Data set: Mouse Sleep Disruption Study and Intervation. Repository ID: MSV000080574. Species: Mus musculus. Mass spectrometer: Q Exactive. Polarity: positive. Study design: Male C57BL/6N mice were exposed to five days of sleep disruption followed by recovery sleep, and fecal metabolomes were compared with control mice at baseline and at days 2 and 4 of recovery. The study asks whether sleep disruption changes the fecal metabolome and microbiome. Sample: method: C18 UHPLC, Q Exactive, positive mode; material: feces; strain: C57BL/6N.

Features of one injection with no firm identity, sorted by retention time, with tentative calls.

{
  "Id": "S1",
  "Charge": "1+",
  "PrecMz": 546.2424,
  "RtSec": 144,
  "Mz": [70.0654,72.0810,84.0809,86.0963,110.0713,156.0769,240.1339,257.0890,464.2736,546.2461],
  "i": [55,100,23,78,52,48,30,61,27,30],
  "label": ["C4H8N+","C4H10N+","C5H10N+","C5H12N+","C5H8N3+","C6H10N3O2+","C11H18N3O3+","","","C22H36N5O11+ (precursor)"]
}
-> Ion formula probably C22H36N5O11+. This spectrum alone may not be enough to confirm it. Estimated probability 0.61.
Structure candidates for C22H35N5O11 [M+H]+, most likely first: CC(C)C(NC(=O)C(N)CC(=O)O)C(=O)N1CCCC1C(=O)NC(CO)C(=O)NC(CCC(=O)O)C(=O)O (in silico) (0.12); something else (0.88)

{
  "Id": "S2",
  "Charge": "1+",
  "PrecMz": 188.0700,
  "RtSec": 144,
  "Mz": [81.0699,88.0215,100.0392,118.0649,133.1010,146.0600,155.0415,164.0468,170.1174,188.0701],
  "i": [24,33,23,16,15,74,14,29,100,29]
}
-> Ion formula probably C11H10NO2+.

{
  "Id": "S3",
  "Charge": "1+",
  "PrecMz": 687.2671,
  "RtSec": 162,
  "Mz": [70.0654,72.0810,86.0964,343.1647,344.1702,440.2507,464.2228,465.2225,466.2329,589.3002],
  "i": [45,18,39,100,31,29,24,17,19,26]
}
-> By mass alone: 86.0964 C5H12N+, 72.0810 C4H10N+, 70.0654 C4H8N+.
